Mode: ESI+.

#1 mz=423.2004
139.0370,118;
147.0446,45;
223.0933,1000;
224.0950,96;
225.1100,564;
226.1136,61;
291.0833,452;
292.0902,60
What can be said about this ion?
Best ion formula, uncertain: C20H32NaO8+. Likely class: Macrolides and analogues. Estimated probability 0.86. RT 1.3 min.
Peak formulas, by exact mass: 139.0370 C5H8NaO3+ | 147.0446 C9H7O2+ | 223.0933 C10H16NaO4+ | 225.1100 C10H18NaO4+ | 291.0833 C13H16NaO6+

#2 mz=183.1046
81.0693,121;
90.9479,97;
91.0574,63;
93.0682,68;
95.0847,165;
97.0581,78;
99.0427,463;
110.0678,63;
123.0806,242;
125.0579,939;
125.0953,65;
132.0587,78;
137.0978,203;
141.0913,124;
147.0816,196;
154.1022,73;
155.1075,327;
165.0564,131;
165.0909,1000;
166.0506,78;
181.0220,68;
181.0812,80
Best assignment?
Neutral losses: CH2O2 to 137.0978. RT 1.3 min.

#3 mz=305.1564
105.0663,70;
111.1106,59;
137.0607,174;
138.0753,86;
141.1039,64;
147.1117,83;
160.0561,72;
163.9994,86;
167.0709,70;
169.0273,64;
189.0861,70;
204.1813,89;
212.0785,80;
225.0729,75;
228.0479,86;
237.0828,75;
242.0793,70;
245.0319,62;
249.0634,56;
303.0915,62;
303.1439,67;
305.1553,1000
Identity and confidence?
Ion formula C12H26NaO7+; adduct and structure open. Another ion of the same compound would help confirm this. RT 1.4 min.

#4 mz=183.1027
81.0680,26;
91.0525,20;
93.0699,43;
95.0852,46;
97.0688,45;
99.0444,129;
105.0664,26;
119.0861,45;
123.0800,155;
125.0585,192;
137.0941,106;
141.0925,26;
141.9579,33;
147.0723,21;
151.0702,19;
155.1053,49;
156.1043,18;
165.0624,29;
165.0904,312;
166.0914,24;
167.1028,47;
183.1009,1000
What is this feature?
Neutral losses: CH2O2 + H2O to 119.0861. By mass alone: 123.0800 C8H11O+, 99.0444 C5H7O2+, 95.0852 C7H11+, 93.0699 C7H9+. RT 1.3 min.

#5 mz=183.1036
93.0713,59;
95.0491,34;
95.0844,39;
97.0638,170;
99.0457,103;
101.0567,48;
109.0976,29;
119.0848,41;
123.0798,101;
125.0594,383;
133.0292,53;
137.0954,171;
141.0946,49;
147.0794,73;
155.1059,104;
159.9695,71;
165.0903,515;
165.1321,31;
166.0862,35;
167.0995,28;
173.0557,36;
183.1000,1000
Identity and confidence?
C10H15O3+; most likely C10H14O3 as [M+H]+. No structure assigned. Estimated probability 0.84. RT 1.3 min.
Peak formulas, by exact mass: 95.0491 C6H7O+ | 95.0844 C7H11+ | 97.0638 C6H9O+ | 119.0848 C9H11+ | 123.0798 C8H11O+ | 125.0594 C7H9O2+ | 137.0954 C9H13O+ | 147.0794 C10H11O+ | 155.1059 C9H15O2+ | 165.0903 C10H13O2+ | 183.1000 C10H15O3+ (precursor)

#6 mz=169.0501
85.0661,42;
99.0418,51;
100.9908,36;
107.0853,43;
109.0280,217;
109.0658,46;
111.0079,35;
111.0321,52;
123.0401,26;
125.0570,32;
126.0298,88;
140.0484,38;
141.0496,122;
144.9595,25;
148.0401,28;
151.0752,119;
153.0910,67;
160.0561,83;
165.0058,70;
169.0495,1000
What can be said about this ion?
Ion formula C8H9O4+; adduct and structure open. A better scan would help confirm this. RT 1.4 min.

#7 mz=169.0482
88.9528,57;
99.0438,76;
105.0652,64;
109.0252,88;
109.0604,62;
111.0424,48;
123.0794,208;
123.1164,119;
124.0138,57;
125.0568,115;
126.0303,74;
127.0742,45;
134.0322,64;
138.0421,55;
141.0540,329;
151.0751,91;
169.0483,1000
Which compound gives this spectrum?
Neutral losses: CO to 141.0540. By mass alone: 105.0652 C3H9N2O2+, 99.0438 C5H7O2+. RT 1.4 min.

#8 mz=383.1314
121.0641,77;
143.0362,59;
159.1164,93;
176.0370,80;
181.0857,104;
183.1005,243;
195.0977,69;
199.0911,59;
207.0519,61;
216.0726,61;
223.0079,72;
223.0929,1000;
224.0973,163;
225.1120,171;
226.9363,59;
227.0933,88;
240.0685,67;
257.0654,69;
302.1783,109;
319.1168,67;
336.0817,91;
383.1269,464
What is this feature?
Best ion formula, uncertain: C16H24NaO9+. Estimated probability 0.59. RT 1.3 min.
Peak formulas, by exact mass: 121.0641 C8H9O+ | 159.1164 C12H15+ | 181.0857 C10H13O3+ | 183.1005 C10H15O3+ | 223.0079 C6H7O9+ | 223.0929 C10H16NaO4+ | 225.1120 C12H17O4+ | 257.0654 C11H13O7+ | 383.1269 C16H24NaO9+ (precursor)
